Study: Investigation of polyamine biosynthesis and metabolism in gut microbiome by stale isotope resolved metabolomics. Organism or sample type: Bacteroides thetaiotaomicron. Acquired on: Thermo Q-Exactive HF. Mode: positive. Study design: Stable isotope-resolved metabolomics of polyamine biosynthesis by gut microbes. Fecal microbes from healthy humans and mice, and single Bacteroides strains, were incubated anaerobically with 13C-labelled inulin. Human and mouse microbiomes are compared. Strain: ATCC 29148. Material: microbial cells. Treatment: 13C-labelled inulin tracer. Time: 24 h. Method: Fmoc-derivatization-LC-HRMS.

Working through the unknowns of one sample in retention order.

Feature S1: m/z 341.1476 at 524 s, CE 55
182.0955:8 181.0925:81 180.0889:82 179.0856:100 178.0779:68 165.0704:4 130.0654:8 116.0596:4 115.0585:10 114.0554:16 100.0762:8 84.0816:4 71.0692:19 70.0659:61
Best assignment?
Small ions: 130.0654 C9H8N+, 114.0554 C5H8NO2+, 100.0762 C5H10NO+, 70.0659 C4H8N+.

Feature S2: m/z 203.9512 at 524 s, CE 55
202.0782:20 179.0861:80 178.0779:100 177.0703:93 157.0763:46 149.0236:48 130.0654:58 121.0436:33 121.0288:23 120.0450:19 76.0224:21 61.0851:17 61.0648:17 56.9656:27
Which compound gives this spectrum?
Not annotated.

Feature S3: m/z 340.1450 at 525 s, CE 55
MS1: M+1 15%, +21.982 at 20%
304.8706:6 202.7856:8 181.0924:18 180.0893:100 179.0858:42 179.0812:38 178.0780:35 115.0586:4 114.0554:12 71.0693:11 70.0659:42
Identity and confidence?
Small ions: 114.0554 C5H8NO2+, 70.0659 C4H8N+.

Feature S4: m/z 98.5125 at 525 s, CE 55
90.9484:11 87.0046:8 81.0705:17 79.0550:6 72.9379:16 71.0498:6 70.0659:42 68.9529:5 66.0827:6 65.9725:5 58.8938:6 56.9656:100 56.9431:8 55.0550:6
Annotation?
No confident match or formula.

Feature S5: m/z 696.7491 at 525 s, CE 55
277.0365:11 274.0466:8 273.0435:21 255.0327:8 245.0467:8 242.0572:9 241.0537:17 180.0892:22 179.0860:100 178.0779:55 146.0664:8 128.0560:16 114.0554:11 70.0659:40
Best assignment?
Small ions: 114.0554 C5H8NO2+, 70.0659 C4H8N+. The spectrum may be mixed.

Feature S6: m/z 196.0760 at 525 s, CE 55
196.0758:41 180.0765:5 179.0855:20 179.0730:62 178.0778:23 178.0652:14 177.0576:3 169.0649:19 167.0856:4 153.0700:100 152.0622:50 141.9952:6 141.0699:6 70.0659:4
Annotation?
Likely formula C13H9NO ([M+H]+, ion C13H10NO+). Estimated probability 0.82.
Structure candidates for C13H9NO [M+H]+, most likely first: N-fluoren-9-ylidenehydroxylamine, ON=C1c2ccccc2-c2ccccc21 (0.13); 4-phenylbenzonitrile oxide, [O-][N+]#Cc1ccc(-c2ccccc2)cc1 (0.10); other (0.77)
Peak assignments: 141.0699 C11H9+ (loss of C2HNO); 152.0622 C12H8+•; 153.0700 C12H9+ (loss of HNCO); 169.0649 C12H9O+ (loss of HCN); 178.0652 C13H8N+ (loss of H2O); 179.0730 C13H9N+•; 196.0758 C13H10NO+ (precursor)

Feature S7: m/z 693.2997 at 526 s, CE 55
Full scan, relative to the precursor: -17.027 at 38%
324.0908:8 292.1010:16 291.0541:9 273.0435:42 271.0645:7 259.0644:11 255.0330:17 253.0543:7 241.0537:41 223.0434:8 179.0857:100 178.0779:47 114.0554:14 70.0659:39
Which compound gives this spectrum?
Small ions: 114.0554 C5H8NO2+, 70.0659 C4H8N+. Candidate ion formulas, none certain: C35H46N2NaO11+, score 0.15.

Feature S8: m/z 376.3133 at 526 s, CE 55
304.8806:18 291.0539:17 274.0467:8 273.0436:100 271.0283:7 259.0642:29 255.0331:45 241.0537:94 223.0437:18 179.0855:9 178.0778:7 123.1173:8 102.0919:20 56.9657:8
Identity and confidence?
Small ions: 123.1173 C9H15+, 102.0919 C5H12NO+. The spectrum may be mixed.

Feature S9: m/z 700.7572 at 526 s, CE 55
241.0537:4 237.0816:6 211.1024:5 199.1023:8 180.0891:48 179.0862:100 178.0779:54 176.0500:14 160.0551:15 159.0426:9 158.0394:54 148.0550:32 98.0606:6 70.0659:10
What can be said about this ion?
Small ions: 98.0606 C5H8NO+, 70.0659 C4H8N+. The spectrum may be mixed.

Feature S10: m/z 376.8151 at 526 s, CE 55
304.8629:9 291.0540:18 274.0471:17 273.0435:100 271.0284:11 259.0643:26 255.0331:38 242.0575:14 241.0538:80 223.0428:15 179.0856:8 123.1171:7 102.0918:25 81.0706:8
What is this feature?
Small ions: 123.1171 C9H15+, 102.0918 C5H12NO+, 81.0706 C6H9+. The spectrum may be mixed.

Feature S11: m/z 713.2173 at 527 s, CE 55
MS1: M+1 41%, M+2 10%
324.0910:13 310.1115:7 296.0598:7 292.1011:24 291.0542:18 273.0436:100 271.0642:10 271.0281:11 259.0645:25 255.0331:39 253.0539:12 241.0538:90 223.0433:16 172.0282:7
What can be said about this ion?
Candidate ion formulas, none certain: C26H41N4O17S+, score 0.14.

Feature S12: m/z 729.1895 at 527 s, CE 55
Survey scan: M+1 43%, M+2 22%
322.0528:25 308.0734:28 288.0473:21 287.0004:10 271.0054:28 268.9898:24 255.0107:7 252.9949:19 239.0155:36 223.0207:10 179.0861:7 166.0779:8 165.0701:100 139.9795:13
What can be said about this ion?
No confident match or formula.

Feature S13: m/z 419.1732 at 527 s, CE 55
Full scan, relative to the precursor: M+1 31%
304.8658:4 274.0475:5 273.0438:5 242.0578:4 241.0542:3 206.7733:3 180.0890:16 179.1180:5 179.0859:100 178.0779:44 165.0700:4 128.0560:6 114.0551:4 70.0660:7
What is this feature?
Likely formula C23H28N2O3 ([M+K]+, ion C23H28KN2O3+). Class: Fluorenes. This ion alone may not settle the call. Estimated probability 0.86.
Peak assignments: 70.0660 C4H8N+; 178.0779 C14H10+•; 179.0859 C14H11+; 179.1180 C10H15N2O+; 273.0438 C15H10KN2O+ (loss of C8H18O2)

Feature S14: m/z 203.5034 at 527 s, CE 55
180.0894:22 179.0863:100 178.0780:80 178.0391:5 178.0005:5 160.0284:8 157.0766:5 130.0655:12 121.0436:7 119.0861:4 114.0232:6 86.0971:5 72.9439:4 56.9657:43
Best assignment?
No annotation.

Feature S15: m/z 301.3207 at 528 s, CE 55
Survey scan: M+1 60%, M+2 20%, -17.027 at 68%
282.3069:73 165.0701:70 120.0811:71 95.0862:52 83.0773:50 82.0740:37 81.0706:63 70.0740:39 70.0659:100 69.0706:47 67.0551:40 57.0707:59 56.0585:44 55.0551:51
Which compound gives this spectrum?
Small ions: 95.0862 C7H11+, 81.0706 C6H9+, 70.0659 C4H8N+, 69.0706 C5H9+.

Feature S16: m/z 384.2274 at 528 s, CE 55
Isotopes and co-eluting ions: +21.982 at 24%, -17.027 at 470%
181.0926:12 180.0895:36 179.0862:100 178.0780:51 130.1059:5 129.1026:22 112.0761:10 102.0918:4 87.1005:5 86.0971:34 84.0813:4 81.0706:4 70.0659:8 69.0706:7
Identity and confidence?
Small ions: 129.1026 C6H13N2O+, 112.0761 C6H10NO+, 86.0971 C5H12N+, 70.0659 C4H8N+, 69.0706 C5H9+.

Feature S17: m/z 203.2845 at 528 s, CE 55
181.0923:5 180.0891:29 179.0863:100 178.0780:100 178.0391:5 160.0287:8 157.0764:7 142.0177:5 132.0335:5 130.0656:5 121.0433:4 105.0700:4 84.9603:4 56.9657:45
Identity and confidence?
No confident match or formula.

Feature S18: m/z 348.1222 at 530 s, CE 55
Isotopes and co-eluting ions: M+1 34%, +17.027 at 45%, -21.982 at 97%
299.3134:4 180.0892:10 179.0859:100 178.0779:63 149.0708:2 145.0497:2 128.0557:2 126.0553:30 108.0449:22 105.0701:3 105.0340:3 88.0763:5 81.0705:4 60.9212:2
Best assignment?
Likely formula C19H19NO4 ([M+Na]+, ion C19H19NNaO4+). Class: Fluorenes. Estimated probability 0.81.
Structure candidates for C19H19NO4 [M+Na]+, most likely first: Fmoc-N-Me-Ala-OH, CC(C(=O)O)N(C)C(=O)OCC1c2ccccc2-c2ccccc21 (0.19); Fmoc-Abu-OH, CCC(NC(=O)OCC1c2ccccc2-c2ccccc21)C(=O)O (0.10); 3-(9H-fluoren-9-ylmethoxycarbonylamino)butanoic acid, CC(CC(=O)O)NC(=O)OCC1c2ccccc2-c2ccccc21 (0.08); Fmoc-GABA-OH, O=C(O)CCCNC(=O)OCC1c2ccccc2-c2ccccc21 (0.08); COC(=O)C(C)NC(=O)OCC1c2ccccc2-c2ccccc21 (0.06); other (0.49)
Peak assignments: 81.0705 C6H9+; 88.0763 C4H10NO+; 108.0449 C6H6NO+; 126.0553 C6H8NO2+; 178.0779 C14H10+•; 179.0859 C14H11+ (loss of C5H8NNaO4)

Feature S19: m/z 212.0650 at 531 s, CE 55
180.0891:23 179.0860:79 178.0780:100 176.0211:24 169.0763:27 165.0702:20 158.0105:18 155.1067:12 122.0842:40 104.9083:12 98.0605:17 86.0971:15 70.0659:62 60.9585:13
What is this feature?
Losses from the precursor: H2S to 178.0780.

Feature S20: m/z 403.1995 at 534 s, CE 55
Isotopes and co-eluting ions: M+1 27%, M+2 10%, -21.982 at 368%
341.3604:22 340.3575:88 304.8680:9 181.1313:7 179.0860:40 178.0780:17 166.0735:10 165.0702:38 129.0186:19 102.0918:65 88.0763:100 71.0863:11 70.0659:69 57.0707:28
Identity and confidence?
Likely formula C23H28N2O3 ([M+Na]+, ion C23H28N2NaO3+). Class: Fluorenes. This ion alone may not settle the call. Estimated probability 0.87.
Peak assignments: 57.0707 C4H9+; 70.0659 C4H8N+; 71.0863 C5H11+; 88.0763 C4H10NO+; 102.0918 C5H12NO+; 129.0186 C6H4NNaO+•; 165.0702 C13H9+; 178.0780 C14H10+•; 179.0860 C14H11+; 181.1313 C8H18N2NaO+

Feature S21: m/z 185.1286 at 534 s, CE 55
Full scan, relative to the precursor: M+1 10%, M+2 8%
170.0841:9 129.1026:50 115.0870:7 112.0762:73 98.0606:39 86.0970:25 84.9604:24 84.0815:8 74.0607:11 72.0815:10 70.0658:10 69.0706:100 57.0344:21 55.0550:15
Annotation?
Likely formula C9H16N2O2 ([M+H]+, ion C9H17N2O2+). Estimated probability 0.74.
Peak assignments: 55.0550 C4H7+ (loss of C5H10N2O2); 57.0344 C3H5O+ (loss of C6H12N2O); 69.0706 C5H9+ (loss of C4H8N2O2); 70.0658 C4H8N+ (loss of C5H9NO2); 72.0815 C4H10N+ (loss of C5H7NO2); 74.0607 C3H8NO+ (loss of C6H9NO); 84.0815 C5H10N+ (loss of C4H7NO2); 86.0970 C5H12N+ (loss of C4H5NO2); 98.0606 C5H8NO+ (loss of C4H9NO); 112.0762 C6H10NO+ (loss of C3H7NO); 115.0870 C5H11N2O+ (loss of C4H6O); 129.1026 C6H13N2O+ (loss of C3H4O)

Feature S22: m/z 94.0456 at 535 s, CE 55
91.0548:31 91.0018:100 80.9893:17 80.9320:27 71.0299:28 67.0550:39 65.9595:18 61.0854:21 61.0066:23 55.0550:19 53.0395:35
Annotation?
Unassigned.

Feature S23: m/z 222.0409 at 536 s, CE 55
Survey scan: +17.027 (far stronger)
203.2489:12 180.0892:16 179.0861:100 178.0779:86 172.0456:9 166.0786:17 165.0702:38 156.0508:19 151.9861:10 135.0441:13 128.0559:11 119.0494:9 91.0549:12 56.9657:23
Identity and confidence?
Small ions: 91.0549 C7H7+.

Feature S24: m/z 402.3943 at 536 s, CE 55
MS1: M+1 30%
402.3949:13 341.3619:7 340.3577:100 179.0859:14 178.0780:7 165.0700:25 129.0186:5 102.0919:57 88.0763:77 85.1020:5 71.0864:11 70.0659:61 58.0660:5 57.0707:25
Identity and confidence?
The ion is C24H52NO3+. Class: Organonitrogen compounds. Estimated probability 1.00.
Peak assignments: 57.0707 C4H9+; 58.0660 C3H8N+; 70.0659 C4H8N+; 71.0864 C5H11+; 85.1020 C6H13+; 88.0763 C4H10NO+; 102.0919 C5H12NO+; 402.3949 C24H52NO3+ (precursor)

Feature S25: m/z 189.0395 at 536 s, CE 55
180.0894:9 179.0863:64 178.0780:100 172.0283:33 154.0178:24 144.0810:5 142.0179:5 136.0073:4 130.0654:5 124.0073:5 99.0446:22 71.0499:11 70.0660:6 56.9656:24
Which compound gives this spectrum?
Small ions: 99.0446 C5H7O2+, 71.0499 C4H7O+. The spectrum may be mixed.

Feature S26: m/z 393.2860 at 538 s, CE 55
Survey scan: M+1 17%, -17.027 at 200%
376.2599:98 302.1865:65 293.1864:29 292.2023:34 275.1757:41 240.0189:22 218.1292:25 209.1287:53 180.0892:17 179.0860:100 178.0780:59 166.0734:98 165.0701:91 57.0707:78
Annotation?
Tentatively CC(C)(C)C(=O)Nc1cc(NC(=O)C(C)(C)C)cc(NC(=O)C(C)(C)C)c1 (C21H33N3O3, [M+NH4]+). This ion alone may not settle the call. Estimated probability 0.58.
Peak assignments: 57.0707 C4H9+; 165.0701 C13H9+; 166.0734 C8H10N2O2+•; 178.0780 C14H10+•; 179.0860 C14H11+; 209.1287 C11H17N2O2+ (loss of C10H20N2O); 218.1292 C12H16N3O+ (loss of C9H21NO2); 275.1757 C16H23N2O2+ (loss of C5H14N2O); 292.2023 C16H26N3O2+ (loss of C5H11NO); 293.1864 C16H25N2O3+ (loss of C5H12N2); 376.2599 C21H34N3O3+ (loss of NH3)

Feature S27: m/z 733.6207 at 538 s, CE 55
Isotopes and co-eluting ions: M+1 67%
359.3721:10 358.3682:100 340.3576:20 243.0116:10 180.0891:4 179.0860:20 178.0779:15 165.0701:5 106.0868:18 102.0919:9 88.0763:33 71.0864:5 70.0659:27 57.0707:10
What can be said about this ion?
Small ions: 106.0868 C4H12NO2+, 102.0919 C5H12NO+, 88.0763 C4H10NO+, 70.0659 C4H8N+.

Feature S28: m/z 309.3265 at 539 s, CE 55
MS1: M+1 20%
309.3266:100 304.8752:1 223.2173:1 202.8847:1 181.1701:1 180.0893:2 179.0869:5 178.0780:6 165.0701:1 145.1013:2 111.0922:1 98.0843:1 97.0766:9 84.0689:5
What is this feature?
Likely formula C20H40N2 ([M+H]+, ion C20H41N2+).

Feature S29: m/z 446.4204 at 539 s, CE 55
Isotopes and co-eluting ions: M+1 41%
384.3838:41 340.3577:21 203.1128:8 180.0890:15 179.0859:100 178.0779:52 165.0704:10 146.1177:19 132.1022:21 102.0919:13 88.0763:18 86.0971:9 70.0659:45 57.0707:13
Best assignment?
Tentative composition C26H56NO4+.
